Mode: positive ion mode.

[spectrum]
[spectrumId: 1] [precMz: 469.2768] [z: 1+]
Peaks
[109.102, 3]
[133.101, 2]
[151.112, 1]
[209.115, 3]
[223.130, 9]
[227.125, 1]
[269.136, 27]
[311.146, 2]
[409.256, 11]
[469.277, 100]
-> Tentative formulas, best first: C23H42NaO8+, score 0.56. If right, neutral C23H42O8, [M+Na]+. If C23H42NaO8+: fragments: 409.256 C21H38NaO6+, 311.146 C14H24NaO6+, 269.136 C12H22NaO5+, 227.125 C10H20NaO4+, 223.130 C11H20NaO3+, 209.115 C10H18NaO3+, 151.112 C10H15O+, 133.101 C10H13+, 109.102 C8H13+. Precursor loses C2H4O2 to 409.256. Eluted at 12.1 min.

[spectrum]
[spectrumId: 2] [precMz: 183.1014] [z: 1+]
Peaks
[81.070, 57] "C6H9+"
[95.086, 43] "C7H11+"
[109.102, 48] "C8H13+"
[113.964, 89]
[118.968, 100]
[123.081, 39] "C8H11O+"
[131.974, 57]
[141.091, 58] "C8H13O2+"
[141.983, 27]
[183.104, 45]
-> Likely formula C10H14O3 ([M+H]+, ion C10H15O3+). Eluted at 12.1 min.

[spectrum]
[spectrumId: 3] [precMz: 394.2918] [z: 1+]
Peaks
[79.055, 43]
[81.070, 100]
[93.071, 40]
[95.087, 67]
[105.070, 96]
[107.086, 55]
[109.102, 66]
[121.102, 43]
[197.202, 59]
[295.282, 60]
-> By mass alone: 107.086 C8H11+, 105.070 C8H9+, 81.070 C6H9+. Eluted at 12.2 min.

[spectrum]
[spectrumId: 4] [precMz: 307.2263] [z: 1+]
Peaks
[79.055, 51] "C6H7+"
[81.070, 94] "C6H9+"
[91.055, 41] "C7H7+"
[93.070, 70] "C7H9+"
[95.086, 80] "C7H11+"
[107.086, 70] "C8H11+"
[109.101, 60] "C8H13+"
[119.049, 65] "C8H7O+"
[121.101, 43] "C9H13+"
[277.216, 100] "C18H29O2+"
-> A weak lead: MG 16:3, C19H32O4, [M+H-H2O]+. Eluted at 12.2 min.

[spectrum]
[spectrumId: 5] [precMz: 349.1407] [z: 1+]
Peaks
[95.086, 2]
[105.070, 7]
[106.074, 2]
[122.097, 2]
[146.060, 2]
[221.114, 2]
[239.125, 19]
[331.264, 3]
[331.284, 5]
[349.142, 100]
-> By mass alone: 146.060 C9H8NO+, 122.097 C8H12N+, 105.070 C8H9+, 95.086 C7H11+. Eluted at 12.2 min.

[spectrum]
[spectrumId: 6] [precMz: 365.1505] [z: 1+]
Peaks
[182.096, 11] "C13H12N+"
[196.076, 5] "C13H10NO+"
[210.092, 20] "C14H12NO+"
[211.086, 5] "C13H11N2O+"
[236.107, 5] "C16H14NO+"
[253.134, 4] "C16H17N2O+"
[277.134, 4] "C18H17N2O+"
[323.139, 14] "C19H19N2O3+"
[347.139, 31] "C21H19N2O3+"
[365.149, 100] "C21H21N2O4+ (precursor)"
-> Likely formula C21H20N2O4 ([M+H]+, ion C21H21N2O4+). Eluted at 12.2 min.

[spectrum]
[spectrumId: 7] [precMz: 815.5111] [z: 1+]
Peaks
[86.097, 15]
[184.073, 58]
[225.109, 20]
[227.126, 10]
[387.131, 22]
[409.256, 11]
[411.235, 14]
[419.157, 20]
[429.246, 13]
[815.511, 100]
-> By mass alone: 86.097 C5H12N+. Eluted at 12.2 min.

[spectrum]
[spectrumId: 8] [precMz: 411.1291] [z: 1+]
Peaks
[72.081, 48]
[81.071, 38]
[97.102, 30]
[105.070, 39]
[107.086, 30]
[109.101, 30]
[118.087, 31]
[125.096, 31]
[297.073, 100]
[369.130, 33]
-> By mass alone: 125.096 C8H13O+, 118.087 C5H12NO2+, 109.101 C8H13+, 107.086 C8H11+, 105.070 C8H9+, 97.102 C7H13+, 81.071 C6H9+. Eluted at 12.3 min.

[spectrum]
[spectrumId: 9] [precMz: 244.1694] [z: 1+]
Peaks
[130.065, 24] "C9H8N+"
[132.081, 20] "C9H10N+"
[156.081, 27] "C11H10N+"
[168.081, 32]
[169.089, 31] "C12H11N+•"
[170.096, 35] "C12H12N+"
[174.091, 85] "C11H12NO+"
[203.107, 44]
[226.160, 89] "C16H20N+"
[244.170, 100] "C16H22NO+ (precursor)"
-> Likely formula C16H21NO ([M+H]+, ion C16H22NO+). Eluted at 12.3 min.

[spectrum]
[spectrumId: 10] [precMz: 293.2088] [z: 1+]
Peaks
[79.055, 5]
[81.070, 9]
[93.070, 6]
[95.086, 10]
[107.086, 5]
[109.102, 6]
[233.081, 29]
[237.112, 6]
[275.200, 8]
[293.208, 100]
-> By mass alone: 109.102 C8H13+, 95.086 C7H11+, 93.070 C7H9+, 81.070 C6H9+, 79.055 C6H7+. Eluted at 12.3 min.

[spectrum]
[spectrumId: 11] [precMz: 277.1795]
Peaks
[79.055, 9] "C6H7+"
[81.070, 7] "C6H9+"
[93.070, 15] "C7H9+"
[95.086, 7] "C7H11+"
[107.086, 9] "C8H11+"
[121.101, 7] "C9H13+"
[135.117, 8] "C10H15+"
[179.106, 23] "C11H15O2+"
[235.169, 100] "C15H23O2+"
[277.180, 90] "C17H25O3+ (precursor)"
-> Likely formula C17H24O3 ([M+H]+, ion C17H25O3+). Eluted at 12.3 min.

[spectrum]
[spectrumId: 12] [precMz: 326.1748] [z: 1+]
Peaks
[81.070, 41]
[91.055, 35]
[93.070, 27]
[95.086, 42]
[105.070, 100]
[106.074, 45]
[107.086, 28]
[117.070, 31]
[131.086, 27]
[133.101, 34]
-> By mass alone: 133.101 C10H13+, 131.086 C10H11+, 117.070 C9H9+, 107.086 C8H11+, 105.070 C8H9+, 95.086 C7H11+, 93.070 C7H9+, 91.055 C7H7+, 81.070 C6H9+. Commonly read as 91.055 (benzyl or tropylium), though other structures fit. Eluted at 12.3 min.

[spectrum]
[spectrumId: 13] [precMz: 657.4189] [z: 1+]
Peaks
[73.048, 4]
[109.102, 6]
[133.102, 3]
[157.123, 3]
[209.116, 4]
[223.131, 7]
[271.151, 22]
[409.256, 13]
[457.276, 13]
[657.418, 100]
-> By mass alone: 157.123 C9H17O2+, 133.102 C10H13+, 109.102 C8H13+. Eluted at 12.3 min.

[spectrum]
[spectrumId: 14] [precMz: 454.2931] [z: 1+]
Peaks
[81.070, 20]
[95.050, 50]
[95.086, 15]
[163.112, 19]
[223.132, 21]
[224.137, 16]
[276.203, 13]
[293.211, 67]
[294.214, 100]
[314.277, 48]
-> Ion formula probably C21H45NO7P+. A better scan would help confirm this. Eluted at 12.4 min.

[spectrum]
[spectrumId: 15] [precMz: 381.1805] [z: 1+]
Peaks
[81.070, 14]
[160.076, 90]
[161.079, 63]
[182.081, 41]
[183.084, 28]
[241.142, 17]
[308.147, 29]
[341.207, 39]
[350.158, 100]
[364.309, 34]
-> By mass alone: 81.070 C6H9+. Eluted at 12.4 min.

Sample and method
Mass spectrometer: Q Exactive
Sample: extract: ethyl acetate; run type: medium control; medium: modified YMS agar
Title: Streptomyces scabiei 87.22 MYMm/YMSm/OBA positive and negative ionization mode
